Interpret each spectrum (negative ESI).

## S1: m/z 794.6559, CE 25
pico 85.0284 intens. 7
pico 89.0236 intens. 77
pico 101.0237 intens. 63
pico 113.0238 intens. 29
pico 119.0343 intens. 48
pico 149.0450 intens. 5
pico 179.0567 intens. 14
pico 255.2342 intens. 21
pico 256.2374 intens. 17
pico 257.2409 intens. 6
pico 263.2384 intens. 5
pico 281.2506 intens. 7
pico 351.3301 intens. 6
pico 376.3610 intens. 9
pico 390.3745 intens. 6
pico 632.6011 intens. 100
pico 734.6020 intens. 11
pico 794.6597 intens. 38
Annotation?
Lipid HexCer 41:2;O2 (C47H89NO8, [M-H]-); chains and positions are not fixed. Observed at 753 s.

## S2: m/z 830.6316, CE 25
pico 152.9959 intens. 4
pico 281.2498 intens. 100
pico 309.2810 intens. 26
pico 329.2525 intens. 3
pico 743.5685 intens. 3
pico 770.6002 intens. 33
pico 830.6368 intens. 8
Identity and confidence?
Ion formula probably C46H89NO9P-. Another ion of the same compound would help confirm this. Observed at 753 s.
Assigned peaks: 152.9959 = C3H6O5P-; 281.2498 = C18H33O2-; 309.2810 = C20H37O2-; 830.6368 = C46H89NO9P- precursor

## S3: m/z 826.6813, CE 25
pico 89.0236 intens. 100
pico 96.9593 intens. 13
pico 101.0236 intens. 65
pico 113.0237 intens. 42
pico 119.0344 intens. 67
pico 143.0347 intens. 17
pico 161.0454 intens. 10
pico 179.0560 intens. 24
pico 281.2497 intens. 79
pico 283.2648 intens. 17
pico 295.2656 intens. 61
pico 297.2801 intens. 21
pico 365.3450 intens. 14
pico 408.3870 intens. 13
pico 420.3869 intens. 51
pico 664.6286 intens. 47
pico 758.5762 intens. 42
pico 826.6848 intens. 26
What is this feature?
Composition C48H92NO9-; not identified further. Observed at 754 s.
Assigned peaks: 119.0344 = C4H7O4-; 143.0347 = C6H7O4-; 161.0454 = C6H9O5-; 179.0560 = C6H11O6-; 281.2497 = C18H33O2-; 283.2648 = C18H35O2-; 295.2656 = C19H35O2-; 297.2801 = C19H37O2-; 408.3870 = C26H50NO2-; 420.3869 = C27H50NO2-; 664.6286 = C42H82NO4-; 826.6848 = C48H92NO9- precursor

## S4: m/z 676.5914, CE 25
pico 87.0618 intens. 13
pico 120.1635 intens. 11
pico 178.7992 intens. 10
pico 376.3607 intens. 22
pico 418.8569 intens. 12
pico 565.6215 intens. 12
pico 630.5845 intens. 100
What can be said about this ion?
Ion formula probably C42H78NO5-. Observed at 755 s.
Assigned peaks: 376.3607 = C25H46NO-; 630.5845 = C41H76NO3-

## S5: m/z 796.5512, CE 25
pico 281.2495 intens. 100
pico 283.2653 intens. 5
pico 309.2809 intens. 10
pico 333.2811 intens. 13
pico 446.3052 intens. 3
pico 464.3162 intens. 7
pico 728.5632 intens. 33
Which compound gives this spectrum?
Likely the lipid PE O-36:2 (C41H80NO7P, [M-H+HCOONa]-). Another ion of the same compound would help confirm this. Observed at 756 s.
Assigned peaks: 281.2495 = C18H33O2-; 283.2653 = C18H35O2-; 309.2809 = C20H37O2-; 333.2811 = C22H37O2-; 464.3162 = C23H47NO6P-; 728.5632 = C41H79NO7P-

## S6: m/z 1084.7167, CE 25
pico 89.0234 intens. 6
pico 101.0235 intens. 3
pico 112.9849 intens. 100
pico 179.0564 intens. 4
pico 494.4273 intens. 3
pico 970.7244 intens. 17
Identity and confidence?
Ion formula probably C56H103NNaO17-. Another ion of the same compound would help confirm this. Observed at 757 s.

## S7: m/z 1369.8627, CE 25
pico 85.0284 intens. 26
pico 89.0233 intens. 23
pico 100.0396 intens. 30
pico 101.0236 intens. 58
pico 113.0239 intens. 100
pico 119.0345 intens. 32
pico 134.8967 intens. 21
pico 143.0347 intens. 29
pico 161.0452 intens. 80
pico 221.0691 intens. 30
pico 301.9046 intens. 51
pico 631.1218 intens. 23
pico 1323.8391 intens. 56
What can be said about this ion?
Ion formula probably C68H125N2O25-. Observed at 757 s.

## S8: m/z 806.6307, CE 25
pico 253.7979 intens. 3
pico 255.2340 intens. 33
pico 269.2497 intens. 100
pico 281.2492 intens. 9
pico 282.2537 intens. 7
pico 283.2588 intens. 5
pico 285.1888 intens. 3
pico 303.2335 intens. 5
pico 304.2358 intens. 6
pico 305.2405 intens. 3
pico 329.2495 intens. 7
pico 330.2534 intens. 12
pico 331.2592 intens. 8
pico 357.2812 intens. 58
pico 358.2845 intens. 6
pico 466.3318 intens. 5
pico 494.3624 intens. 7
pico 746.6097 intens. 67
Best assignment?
A weak lead: PC O-35:0, C43H88NO7P, [M+HCOO]-. Observed at 757 s.
Assigned peaks: 255.2340 = C16H31O2-; 269.2497 = C17H33O2-; 281.2492 = C18H33O2-; 303.2335 = C20H31O2-; 329.2495 = C22H33O2-; 357.2812 = C24H37O2-; 466.3318 = C23H49NO6P-; 494.3624 = C25H53NO6P-; 746.6097 = C42H85NO7P-

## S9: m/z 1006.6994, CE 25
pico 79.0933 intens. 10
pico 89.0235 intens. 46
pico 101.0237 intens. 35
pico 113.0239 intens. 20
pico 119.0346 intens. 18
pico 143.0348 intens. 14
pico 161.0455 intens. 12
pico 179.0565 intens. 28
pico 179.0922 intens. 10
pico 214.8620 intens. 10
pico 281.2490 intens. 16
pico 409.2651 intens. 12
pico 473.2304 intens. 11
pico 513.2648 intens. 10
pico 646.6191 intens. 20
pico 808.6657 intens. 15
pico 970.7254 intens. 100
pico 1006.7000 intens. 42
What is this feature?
C54H101ClNO13-; most likely C54H101NO13 as [M+Cl]-. No structure assigned. Observed at 757 s.
Assigned peaks: 113.0239 = C5H5O3-; 119.0346 = C4H7O4-; 143.0348 = C6H7O4-; 161.0455 = C6H9O5-; 179.0565 = C6H11O6-; 179.0922 = C7H15O5-; 281.2490 = C18H33O2-; 970.7254 = C54H100NO13-; 1006.7000 = C54H101ClNO13- precursor

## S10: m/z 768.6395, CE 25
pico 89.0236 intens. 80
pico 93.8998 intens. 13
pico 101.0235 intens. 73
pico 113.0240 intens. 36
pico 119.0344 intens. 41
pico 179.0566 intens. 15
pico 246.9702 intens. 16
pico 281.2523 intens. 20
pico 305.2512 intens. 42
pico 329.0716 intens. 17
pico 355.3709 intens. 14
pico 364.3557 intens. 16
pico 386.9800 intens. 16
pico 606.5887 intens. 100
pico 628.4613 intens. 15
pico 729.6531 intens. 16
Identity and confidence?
Composition C45H86NO8-; not identified further. Observed at 760 s.

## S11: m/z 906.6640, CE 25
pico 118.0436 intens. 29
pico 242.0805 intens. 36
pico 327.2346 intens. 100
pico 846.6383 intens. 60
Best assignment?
Ion formula probably C52H93NO9P-. Observed at 761 s.
Assigned peaks: 242.0805 = C7H17NO6P-; 327.2346 = C22H31O2-; 846.6383 = C50H89NO7P-

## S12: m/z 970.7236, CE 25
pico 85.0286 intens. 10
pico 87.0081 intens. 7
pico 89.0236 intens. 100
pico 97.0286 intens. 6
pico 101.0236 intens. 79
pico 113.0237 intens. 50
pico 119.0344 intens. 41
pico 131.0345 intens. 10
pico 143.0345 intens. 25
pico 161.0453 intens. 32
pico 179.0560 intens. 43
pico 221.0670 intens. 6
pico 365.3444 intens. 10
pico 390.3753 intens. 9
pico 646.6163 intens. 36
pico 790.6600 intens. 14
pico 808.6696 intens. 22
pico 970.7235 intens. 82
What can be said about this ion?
Composition C54H100NO13-; not identified further. Observed at 762 s.

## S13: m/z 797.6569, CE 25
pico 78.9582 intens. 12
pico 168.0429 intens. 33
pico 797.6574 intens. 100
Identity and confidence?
Likely the lipid SM 41:2;O2 (C46H91N2O6P, [M-H]-). Observed at 763 s.
Assigned peaks: 168.0429 = C4H11NO4P-; 797.6574 = C46H90N2O6P- precursor

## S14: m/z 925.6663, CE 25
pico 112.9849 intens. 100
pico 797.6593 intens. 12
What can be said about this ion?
Composition C49H95N2NaO10P-; not identified further. Another ion of the same compound would help confirm this. Observed at 764 s.

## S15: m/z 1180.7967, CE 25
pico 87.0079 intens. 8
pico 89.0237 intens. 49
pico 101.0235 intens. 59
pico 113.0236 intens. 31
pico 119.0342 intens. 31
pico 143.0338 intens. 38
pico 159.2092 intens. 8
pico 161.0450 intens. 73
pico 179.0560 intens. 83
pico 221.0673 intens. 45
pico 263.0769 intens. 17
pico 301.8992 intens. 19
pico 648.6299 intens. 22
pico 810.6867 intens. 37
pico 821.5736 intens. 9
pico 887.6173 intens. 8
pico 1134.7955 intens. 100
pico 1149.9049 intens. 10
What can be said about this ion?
Composition C61H114NO20-; not identified further. Observed at 764 s.

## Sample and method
Organism or sample type: Homo sapiens
Mass spectrometer: ABI Sciex 6600 TripleTOF
Preparation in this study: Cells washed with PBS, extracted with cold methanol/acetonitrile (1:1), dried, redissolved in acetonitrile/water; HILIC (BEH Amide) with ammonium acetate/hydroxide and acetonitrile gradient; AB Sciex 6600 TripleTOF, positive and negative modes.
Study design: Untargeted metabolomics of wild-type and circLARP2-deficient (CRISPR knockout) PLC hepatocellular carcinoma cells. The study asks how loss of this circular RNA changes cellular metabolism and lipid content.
Genotype: wild type
Strain: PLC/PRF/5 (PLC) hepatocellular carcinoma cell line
Material: Cultured cells
Sample: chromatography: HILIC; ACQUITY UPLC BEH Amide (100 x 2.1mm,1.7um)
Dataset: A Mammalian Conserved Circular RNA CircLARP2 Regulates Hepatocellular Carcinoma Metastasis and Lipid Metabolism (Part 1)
